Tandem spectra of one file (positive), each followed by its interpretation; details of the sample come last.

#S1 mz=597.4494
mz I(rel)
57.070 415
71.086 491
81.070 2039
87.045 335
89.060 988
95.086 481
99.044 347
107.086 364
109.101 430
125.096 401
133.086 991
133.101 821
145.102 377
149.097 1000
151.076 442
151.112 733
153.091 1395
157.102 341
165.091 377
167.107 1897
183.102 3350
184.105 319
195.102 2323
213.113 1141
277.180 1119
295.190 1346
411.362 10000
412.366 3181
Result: Ion formula probably C36H62NaO5+. This ion alone may not settle the call. Retention time: 365 s.

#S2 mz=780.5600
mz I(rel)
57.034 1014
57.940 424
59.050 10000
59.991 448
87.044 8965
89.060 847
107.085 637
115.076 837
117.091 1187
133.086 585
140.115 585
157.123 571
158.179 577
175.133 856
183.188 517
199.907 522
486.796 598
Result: Ion formula probably C42H79NNaO10+. This ion alone may not settle the call. Retention time: 367 s.

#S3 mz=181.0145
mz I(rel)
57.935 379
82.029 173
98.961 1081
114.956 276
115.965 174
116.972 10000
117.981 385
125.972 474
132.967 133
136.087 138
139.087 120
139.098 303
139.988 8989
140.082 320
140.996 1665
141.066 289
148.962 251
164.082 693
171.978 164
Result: Reads as inorganic or metal-containing ion. Retention time: 367 s.

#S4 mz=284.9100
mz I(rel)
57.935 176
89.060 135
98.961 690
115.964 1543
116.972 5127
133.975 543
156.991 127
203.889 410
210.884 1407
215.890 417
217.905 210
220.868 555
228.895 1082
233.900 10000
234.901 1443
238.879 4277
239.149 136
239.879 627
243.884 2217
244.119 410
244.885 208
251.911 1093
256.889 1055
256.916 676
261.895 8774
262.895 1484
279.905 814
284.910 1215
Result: Reads as inorganic or metal-containing ion. Retention time: 370 s.

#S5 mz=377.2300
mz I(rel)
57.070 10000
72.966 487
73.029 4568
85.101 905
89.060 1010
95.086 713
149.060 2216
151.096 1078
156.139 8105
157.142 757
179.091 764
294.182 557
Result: Ranked ion formulas (unconfirmed): C17H33N2O7+ (91% of fragment height). By mass alone: 156.139 C9H18NO+, 73.029 C3H5O2+, 57.070 C4H9+. Retention time: 370 s.

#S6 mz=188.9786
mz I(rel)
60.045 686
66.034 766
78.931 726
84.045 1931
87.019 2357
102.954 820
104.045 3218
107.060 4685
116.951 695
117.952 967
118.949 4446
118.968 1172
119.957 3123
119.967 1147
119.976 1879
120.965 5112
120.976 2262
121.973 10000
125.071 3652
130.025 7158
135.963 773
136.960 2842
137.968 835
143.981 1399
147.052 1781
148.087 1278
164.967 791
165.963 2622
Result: Reads as inorganic or metal-containing ion. A better scan would help confirm this. Retention time: 370 s.

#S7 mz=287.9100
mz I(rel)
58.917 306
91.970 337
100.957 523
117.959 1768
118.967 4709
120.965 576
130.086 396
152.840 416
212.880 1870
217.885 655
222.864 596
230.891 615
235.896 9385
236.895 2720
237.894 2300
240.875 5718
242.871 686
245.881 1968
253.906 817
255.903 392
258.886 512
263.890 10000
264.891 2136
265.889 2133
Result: Reads as inorganic or metal-containing ion. Retention time: 370 s.

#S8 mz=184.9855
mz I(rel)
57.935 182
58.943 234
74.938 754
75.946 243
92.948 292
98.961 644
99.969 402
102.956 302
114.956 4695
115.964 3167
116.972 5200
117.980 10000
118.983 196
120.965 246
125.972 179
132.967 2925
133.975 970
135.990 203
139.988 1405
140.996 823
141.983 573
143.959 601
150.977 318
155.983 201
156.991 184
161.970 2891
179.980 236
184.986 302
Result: Reads as inorganic or metal-containing ion. Retention time: 371 s.

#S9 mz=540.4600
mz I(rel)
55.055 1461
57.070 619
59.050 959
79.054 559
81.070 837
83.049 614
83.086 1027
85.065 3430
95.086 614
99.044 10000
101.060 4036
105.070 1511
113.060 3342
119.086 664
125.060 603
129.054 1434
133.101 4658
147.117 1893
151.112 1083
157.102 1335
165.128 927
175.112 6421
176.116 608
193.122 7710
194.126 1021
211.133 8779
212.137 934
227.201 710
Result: Ion formula probably C32H62NO5+. Retention time: 371 s.

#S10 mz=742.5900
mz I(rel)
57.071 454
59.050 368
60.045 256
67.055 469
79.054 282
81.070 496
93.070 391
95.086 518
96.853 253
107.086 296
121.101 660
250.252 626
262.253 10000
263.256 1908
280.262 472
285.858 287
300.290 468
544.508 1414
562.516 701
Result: By mass alone: 121.101 C9H13+, 95.086 C7H11+. Retention time: 372 s.

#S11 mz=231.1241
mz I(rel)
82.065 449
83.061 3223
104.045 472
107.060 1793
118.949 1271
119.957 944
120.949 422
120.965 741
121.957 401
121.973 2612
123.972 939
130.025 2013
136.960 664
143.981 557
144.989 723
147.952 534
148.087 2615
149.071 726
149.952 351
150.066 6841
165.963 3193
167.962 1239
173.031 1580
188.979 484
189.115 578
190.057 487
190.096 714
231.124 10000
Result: Composition C12H15N4O+; not identified further. A better scan would help confirm this. Retention time: 372 s.

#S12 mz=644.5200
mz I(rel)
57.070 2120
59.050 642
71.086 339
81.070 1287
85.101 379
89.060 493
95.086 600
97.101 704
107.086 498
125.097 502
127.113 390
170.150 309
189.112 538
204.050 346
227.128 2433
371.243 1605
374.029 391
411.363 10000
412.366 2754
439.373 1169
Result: By mass alone: 97.101 C7H13+, 81.070 C6H9+, 57.070 C4H9+. Retention time: 373 s.

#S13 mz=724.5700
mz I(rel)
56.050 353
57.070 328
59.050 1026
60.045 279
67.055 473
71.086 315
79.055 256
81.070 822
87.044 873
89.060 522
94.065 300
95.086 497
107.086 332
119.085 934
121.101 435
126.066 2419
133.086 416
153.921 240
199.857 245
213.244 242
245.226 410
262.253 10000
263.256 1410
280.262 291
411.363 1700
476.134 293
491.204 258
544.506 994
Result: Fragment formulas: 262.253 C18H32N+, 119.085 C9H11+, 59.050 C3H7O+. Tentatively the lipid HexCer 36:3;O2 (C42H77NO8, [M+H]+). Retention time: 374 s.

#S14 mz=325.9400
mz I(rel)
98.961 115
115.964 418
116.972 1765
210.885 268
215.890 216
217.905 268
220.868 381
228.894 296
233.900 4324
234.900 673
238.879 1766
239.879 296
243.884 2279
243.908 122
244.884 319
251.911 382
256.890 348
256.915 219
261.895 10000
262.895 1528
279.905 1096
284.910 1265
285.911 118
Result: Reads as inorganic or metal-containing ion. Retention time: 375 s.

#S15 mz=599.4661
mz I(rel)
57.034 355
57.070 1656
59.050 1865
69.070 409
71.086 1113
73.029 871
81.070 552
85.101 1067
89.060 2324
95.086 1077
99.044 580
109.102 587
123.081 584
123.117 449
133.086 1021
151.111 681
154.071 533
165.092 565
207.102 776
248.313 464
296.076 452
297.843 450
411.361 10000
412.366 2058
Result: Ion C38H63O5+, likely [M+H]+ of C38H62O5; structure open. Retention time: 375 s.
Structure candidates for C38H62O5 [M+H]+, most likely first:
  CCC(CCC(C)C1CCC2C3C(=O)C=C4CC(OC(=O)CCCCCCCC(=O)O)CCC4(C)C3CCC12C)C(C)C (in silico), p=13%
  CCCCCCCCCCCCC=CC12C(=O)OC3(C)OC4(C)OC(=O)C(=CC1CCCCCCCCCCCC)C4C32, p=6%
  something else, p=81%

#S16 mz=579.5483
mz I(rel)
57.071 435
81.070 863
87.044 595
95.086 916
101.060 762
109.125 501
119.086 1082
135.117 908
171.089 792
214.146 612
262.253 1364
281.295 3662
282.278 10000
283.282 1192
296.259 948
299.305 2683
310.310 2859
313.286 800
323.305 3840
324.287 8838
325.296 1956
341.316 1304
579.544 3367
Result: Fragments: 323.305 C20H39N2O+, 282.278 C18H36NO+, 281.295 C18H37N2+. Ion C36H71N2O3+, likely [M+H]+ of C36H70N2O3; structure open. Retention time: 376 s.
Structure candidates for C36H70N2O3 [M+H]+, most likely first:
  CCCCCCCCCCCCCCCC(=O)NCCN(C(C)=O)C(=O)CCCCCCCCCCCCCCC (in silico), p=13%
  CCCCCCCCCCCCCCCC(=O)N(CCNC(C)=O)C(=O)CCCCCCCCCCCCCCC (in silico), p=3%
  something else, p=84%

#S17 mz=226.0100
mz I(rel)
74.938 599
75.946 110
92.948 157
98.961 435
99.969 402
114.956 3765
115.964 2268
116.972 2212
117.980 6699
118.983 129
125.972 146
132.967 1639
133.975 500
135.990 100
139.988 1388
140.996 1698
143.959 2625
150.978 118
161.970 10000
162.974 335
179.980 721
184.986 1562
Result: Reads as inorganic or metal-containing ion. Retention time: 377 s.

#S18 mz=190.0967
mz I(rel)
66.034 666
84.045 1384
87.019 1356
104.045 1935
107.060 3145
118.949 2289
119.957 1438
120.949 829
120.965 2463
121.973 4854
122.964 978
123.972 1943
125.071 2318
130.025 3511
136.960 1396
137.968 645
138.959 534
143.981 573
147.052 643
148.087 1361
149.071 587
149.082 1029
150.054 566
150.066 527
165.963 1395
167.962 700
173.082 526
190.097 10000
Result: Assigned ions: 149.071 C8H9N2O+, 148.087 C8H10N3+, 125.071 C6H9N2O+, 107.060 C6H7N2+, 84.045 C4H6NO+, 66.034 C4H4N+. Ion C10H12N3O+, likely [M+H]+ of C10H11N3O; structure open. Much of the strong signal is not assigned to this ion. Retention time: 378 s.

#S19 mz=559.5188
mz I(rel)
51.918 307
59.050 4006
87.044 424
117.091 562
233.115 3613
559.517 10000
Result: Ion formula probably C36H67N2O2+. A better scan would help confirm this. Retention time: 383 s.

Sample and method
Sample origin: Homo sapiens
Acquired on: Q Exactive
Material: arm skin swab
Time: day 7
Extract: ethanol-water (9:1)
Method: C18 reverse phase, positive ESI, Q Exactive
